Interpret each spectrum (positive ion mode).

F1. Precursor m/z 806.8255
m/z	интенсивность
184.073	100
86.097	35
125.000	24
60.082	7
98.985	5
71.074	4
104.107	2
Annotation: Low-mass fragments fit 86.097 C5H12N+, 60.082 C3H10N+. No confident formula. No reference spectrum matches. The spectrum may be mixed. It comes off at 384 s. Collision energy 40.

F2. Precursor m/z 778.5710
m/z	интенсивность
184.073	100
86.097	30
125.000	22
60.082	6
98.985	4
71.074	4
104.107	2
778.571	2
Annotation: Tentative composition C45H81NO7P+. Estimated probability 0.81. It comes off at 384 s. Collision energy 40.
Fragment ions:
- 778.571 C45H81NO7P+ precursor
- 184.073 C5H15NO4P+
- 125.000 C2H6O4P+
- 98.985 H4O4P+
- 86.097 C5H12N+
- 60.082 C3H10N+

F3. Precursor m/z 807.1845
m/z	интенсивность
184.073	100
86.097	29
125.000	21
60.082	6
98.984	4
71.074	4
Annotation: Low-mass fragments fit 86.097 C5H12N+, 60.082 C3H10N+. No confident formula. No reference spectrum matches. The spectrum may be mixed. It comes off at 384 s. Collision energy 40.

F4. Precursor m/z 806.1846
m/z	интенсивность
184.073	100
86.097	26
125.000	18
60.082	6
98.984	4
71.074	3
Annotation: Low-mass fragments fit 86.097 C5H12N+, 60.082 C3H10N+. No confident formula. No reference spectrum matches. The spectrum may be mixed. It comes off at 384 s. Collision energy 40.

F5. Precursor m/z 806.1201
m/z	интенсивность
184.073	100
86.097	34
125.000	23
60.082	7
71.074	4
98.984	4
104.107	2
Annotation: Low-mass fragments fit 86.097 C5H12N+, 60.082 C3H10N+. No confident formula. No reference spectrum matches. The spectrum may be mixed. It comes off at 384 s. Collision energy 40.

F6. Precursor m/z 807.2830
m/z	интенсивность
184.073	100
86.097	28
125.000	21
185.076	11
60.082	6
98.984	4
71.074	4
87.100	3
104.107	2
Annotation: Low-mass fragments fit 86.097 C5H12N+, 60.082 C3H10N+. No confident formula. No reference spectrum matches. The spectrum may be mixed. It comes off at 384 s. Collision energy 40.

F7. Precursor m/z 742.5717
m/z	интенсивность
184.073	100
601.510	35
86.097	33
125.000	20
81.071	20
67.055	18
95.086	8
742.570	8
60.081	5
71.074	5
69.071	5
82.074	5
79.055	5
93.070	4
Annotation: Likely the lipid PC O-34:3 (C42H80NO7P, [M+H]+). Estimated probability 0.85. The spectrum may be mixed. It comes off at 385 s. Collision energy 40.
Fragment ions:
- 742.570 C42H81NO7P+ precursor
- 184.073 C5H15NO4P+
- 125.000 C2H6O4P+
- 95.086 C7H11+
- 93.070 C7H9+
- 86.097 C5H12N+
- 81.071 C6H9+
- 79.055 C6H7+
- 69.071 C5H9+
- 67.055 C5H7+
- 60.081 C3H10N+

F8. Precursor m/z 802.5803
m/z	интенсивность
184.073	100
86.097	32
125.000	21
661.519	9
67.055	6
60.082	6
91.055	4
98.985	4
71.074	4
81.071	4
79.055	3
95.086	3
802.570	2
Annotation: Low-mass fragments fit 86.097 C5H12N+, 67.055 C5H7+, 60.082 C3H10N+. No confident formula. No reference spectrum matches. It comes off at 385 s. Collision energy 40.

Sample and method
Organism or sample type: Mus musculus
Mass spectrometer: Thermo Q Exactive Plus Orbitrap
Genotype: Fgf21 floxed control (wild type)
Material: heart
Method: positive ion mode, reversed phase C18
Treatment: transverse aortic constriction
Time: 3 days post-surgery
Run details: chromatography: Reversed phase; ACQUITY UPLC CSH C18 (100 x 2.1mm,1.7um)
Study: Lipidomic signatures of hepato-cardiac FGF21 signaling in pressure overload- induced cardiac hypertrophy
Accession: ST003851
